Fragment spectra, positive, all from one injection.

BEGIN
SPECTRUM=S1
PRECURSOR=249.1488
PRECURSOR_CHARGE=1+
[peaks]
137.0599 100 <C8H9O2+ (C7H12O lost)>, 107.0491 15 <C7H7O+ (C8H14O2 lost)>, 107.0855 14 <C8H11+ (C7H10O3 lost)>, 81.0700 13 <C6H9+ (C9H12O3 lost)>, 138.0648 9, 124.0884 9, 125.0918 8, 119.0869 8, 109.0662 8, 79.0551 8 <C6H7+ (C9H14O3 lost)>,
111.0453 7, 95.0866 7 <C7H11+ (C8H10O3 lost)>, 249.1515 7 <C15H21O3+ (precursor)>, 213.1307 6, 166.0522 6, 84.9607 6, 135.0822 5, 185.1350 5
END
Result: Likely formula C15H20O3 ([M+H]+, ion C15H21O3+). A better scan would help confirm this. Estimated probability 0.75. It comes off at 4.5 min.

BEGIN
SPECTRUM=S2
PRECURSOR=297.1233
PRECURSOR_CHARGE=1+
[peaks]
105.0700 100 <C8H9+ (C9H8N2O3 lost)>, 297.1231 67 <C17H17N2O3+ (precursor)>, 232.9283 17, 166.0502 12 <C8H8NO3+ (C9H9N lost)>, 106.0734 12, 250.9389 11, 133.0649 9 <C9H9O+ (C8H8N2O2 lost)>, 204.9329 4, 79.0546 3
END
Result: Tentative composition C17H17N2O3+. Estimated probability 0.83. It comes off at 4.7 min.
Ranked candidates: CCc1cc(=O)oc2nc(CCc3ccccc3)[nH]c(=O)c12 as [M+H]+: 0.05; COc1cc2c(cc1O)N=CC1CC3C=CC=CC3N1C2=O as [M+H]+: 0.04; O=C(O)C1=CC(=CC=NCCc2ccccc2)CC(C(=O)O)N1 as [M+H-H2O]+: 0.04; not listed: 0.87

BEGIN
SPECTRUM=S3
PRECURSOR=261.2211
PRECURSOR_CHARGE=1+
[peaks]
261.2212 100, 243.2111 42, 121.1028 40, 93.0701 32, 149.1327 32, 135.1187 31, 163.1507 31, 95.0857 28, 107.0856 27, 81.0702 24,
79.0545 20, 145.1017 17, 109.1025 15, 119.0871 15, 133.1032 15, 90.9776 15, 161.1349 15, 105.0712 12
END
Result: Composition C18H29O+; not identified further. This ion alone may not settle the call. It comes off at 4.9 min.

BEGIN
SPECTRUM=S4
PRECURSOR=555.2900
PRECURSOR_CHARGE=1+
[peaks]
155.0104 100 <C3H8O5P+>, 313.2731 69 <C19H37O3+>, 98.9842 28 <H4O4P+>, 95.0856 18 <C7H11+>, 314.2771 14, 81.0701 12 <C6H9+>, 109.1024 10, 83.0858 9 <C6H11+>, 239.2403 7, 85.1022 6 <C6H13+>,
198.9774 6, 447.3552 5, 97.1022 5 <C7H13+>, 317.0684 5, 337.2781 5, 109.0294 4 <C6H5O2+>, 555.2848 4
END
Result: Probably LPI 16:0, C25H49O12P, as [M+H-H2O]+. Estimated probability 0.80. It comes off at 5.0 min.

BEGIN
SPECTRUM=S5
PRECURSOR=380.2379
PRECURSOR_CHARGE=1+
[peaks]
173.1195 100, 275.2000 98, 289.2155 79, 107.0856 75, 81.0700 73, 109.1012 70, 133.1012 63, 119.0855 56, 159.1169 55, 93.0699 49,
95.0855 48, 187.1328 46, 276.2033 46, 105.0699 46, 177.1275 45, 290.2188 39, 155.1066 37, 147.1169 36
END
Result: By mass alone: 159.1169 C12H15+, 147.1169 C11H15+, 133.1012 C10H13+, 119.0855 C9H11+, 109.1012 C8H13+, 107.0856 C8H11+, 105.0699 C8H9+, 95.0855 C7H11+, 93.0699 C7H9+, 81.0700 C6H9+. It comes off at 5.1 min.

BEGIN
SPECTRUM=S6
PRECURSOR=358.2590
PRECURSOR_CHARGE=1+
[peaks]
277.1794 100 <C17H25O3+ (C2H11NO2 lost)>, 137.0597 58 <C8H9O2+>, 295.1898 36 <C17H27O4+ (C2H9NO lost)>, 278.1827 24, 249.1848 12 <C16H25O2+ (C3H11NO3 lost)>, 231.1743 12 <C16H23O+ (C3H13NO4 lost)>, 111.0441 9 <C6H7O2+>, 296.1931 9, 203.1795 8, 309.2054 6 <C18H29O4+ (CH7NO lost)>,
138.0630 6, 81.0700 4 <C6H9+>, 193.1223 4 <C12H17O2+ (C7H19NO3 lost)>, 147.1168 4, 135.1169 4, 161.0961 4, 175.1118 3, 149.0961 3
END
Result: Tentatively COC(=O)CCCCCCCCCCC1(OC)OC(=O)C(C)=C1C or a related isomer (C19H32O5, [M+NH4]+). Estimated probability 0.58. It comes off at 5.4 min.
Ranked candidates for C19H32O5 [M+NH4]+: COC(=O)CCCCCCCCCCC1(OC)OC(=O)C(C)=C1C: 0.58; COC1(OC)CC(=O)C(CCCCCCCCCCO)=C(C)C1=O: 0.04; not listed: 0.38

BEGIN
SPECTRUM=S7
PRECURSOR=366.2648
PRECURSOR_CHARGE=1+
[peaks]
366.2648 100 <C21H36NO4+ (precursor)>, 95.0492 54 <C6H7O+>, 307.2312 47, 81.0701 47 <C6H9+>, 95.0856 40 <C7H11+>, 107.0856 28 <C8H11+>, 109.1025 27, 306.2422 26 <C19H32NO2+ (C2H4O2 lost)>, 273.1846 24 <C18H25O2+ (C3H11NO2 lost)>, 133.1029 24,
307.2671 23, 121.1014 22 <C9H13+>, 324.2531 22 <C19H34NO3+ (C2H2O lost)>, 119.0857 22 <C9H11+>, 275.2045 21, 125.0962 20 <C8H13O+>, 93.0699 20 <C7H9+>, 135.0806 20 <C9H11O+>
END
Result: Likely formula C21H35NO4 ([M+H]+, ion C21H36NO4+). Estimated probability 0.81. It comes off at 5.4 min.

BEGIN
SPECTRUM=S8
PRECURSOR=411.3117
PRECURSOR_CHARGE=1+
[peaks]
101.0961 100 <C6H13O+>, 347.2587 34 <C22H35O3+ (C2H8O2 lost)>, 81.0701 33 <C6H9+>, 147.1168 25 <C11H15+>, 353.2111 25, 165.1277 24 <C11H17O+>, 225.1274 23 <C16H17O+ (C8H26O4 lost)>, 379.2847 21 <C23H39O4+ (CH4O lost)>, 381.2070 19, 95.0856 19 <C7H11+>,
105.0699 18 <C8H9+>, 293.1899 17, 197.1561 17, 119.0855 15 <C9H11+>, 183.1406 11, 348.2614 11, 319.2631 11 <C21H35O2+ (C3H8O3 lost)>, 385.2358 10
END
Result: Tentative composition C24H43O5+. Estimated probability 0.83. It comes off at 5.5 min.
Ranked candidates for C24H42O5 [M+H]+: CCCCCC(C)(O)C=CC1C(O)CC(O)C1CC=CCCCC(=O)OC(C)C: 0.06; COC1CCOC(C2(OC3(C4CC(OC)CCO4)CCCCC3)CCCCC2)C1: 0.04; not listed: 0.90

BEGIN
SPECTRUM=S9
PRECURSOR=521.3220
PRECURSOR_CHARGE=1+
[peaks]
307.2261 100 <C19H31O3+>, 275.2003 61 <C18H27O2+>, 184.0734 28 <C9H12O4+•>, 308.2293 24, 316.1542 22 <C18H22NO4+>, 81.0700 21 <C6H9+>, 133.1012 17 <C10H13+>, 95.0855 15 <C7H11+>, 276.2036 14, 147.1170 14 <C11H15+>,
321.2418 13 <C20H33O3+>, 117.0911 11 <C6H13O2+>, 339.2538 11 <C20H35O4+ (C8H10N2O3 lost)>, 109.1013 10 <C8H13+>, 105.0699 10 <C8H9+>, 165.1273 9 <C11H17O+>, 121.1014 9 <C9H13+>, 119.0857 9 <C9H11+>
END
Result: Likely formula C28H41NO7 ([M+NH4]+, ion C28H45N2O7+). Estimated probability 0.76. It comes off at 5.5 min.

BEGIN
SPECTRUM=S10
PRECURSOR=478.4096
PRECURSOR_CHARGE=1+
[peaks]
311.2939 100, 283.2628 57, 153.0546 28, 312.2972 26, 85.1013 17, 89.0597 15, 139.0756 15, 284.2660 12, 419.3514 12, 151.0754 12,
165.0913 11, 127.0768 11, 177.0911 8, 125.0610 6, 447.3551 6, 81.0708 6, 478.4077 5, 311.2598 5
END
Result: Tentative composition C26H56NO6+. Some main peaks are unassigned, so the spectrum may be mixed. It comes off at 6.0 min.

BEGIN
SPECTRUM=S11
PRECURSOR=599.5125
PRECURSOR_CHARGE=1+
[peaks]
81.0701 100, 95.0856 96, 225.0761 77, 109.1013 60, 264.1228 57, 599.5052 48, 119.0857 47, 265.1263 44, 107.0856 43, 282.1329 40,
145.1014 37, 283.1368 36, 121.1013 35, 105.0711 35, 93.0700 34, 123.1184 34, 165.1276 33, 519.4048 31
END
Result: By mass alone: 145.1014 C11H13+, 121.1013 C9H13+, 119.0857 C9H11+, 109.1013 C8H13+, 107.0856 C8H11+, 95.0856 C7H11+, 93.0700 C7H9+, 81.0701 C6H9+. It comes off at 6.2 min.

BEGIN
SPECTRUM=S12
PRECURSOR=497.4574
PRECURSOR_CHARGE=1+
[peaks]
497.4561 100 <C31H61O4+ (precursor)>, 97.1022 35 <C7H13+>, 83.0865 35 <C6H11+>, 81.0709 29 <C6H9+>, 85.1021 27 <C6H13+>, 95.0865 25 <C7H11+>, 109.1023 12 <C8H13+>, 479.4549 12, 163.1490 11 <C12H19+>, 135.1178 11 <C10H15+>,
93.0705 9 <C7H9+>, 405.4158 7, 89.0602 7, 121.0659 6 <C8H9O+>, 483.9424 6, 480.4566 6, 345.1710 6, 411.1722 6
END
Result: Tentative composition C31H61O4+. Estimated probability 0.51. It comes off at 6.5 min.

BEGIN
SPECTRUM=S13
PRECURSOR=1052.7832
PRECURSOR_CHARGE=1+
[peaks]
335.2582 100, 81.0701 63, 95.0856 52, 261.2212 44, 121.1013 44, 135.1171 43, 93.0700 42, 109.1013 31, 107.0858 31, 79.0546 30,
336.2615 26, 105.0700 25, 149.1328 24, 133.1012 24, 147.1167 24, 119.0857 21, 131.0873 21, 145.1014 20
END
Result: By mass alone: 149.1328 C11H17+, 147.1167 C11H15+, 145.1014 C11H13+, 135.1171 C10H15+, 133.1012 C10H13+, 121.1013 C9H13+, 119.0857 C9H11+, 109.1013 C8H13+, 107.0858 C8H11+, 105.0700 C8H9+, 95.0856 C7H11+, 93.0700 C7H9+, 81.0701 C6H9+, 79.0546 C6H7+. It comes off at 6.5 min.

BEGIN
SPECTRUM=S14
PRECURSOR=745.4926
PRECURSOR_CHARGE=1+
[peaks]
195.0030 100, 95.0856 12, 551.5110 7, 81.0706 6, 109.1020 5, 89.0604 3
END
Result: By mass alone: 95.0856 C7H11+, 81.0706 C6H9+. It comes off at 7.0 min.

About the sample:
Sample origin: Zea mays
Mass spectrometer: Q-Exactive
Preparation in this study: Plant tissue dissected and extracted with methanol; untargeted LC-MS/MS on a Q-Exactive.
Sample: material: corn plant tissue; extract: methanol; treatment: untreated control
Data set: Corn-Bacillus Interaction V
Tags: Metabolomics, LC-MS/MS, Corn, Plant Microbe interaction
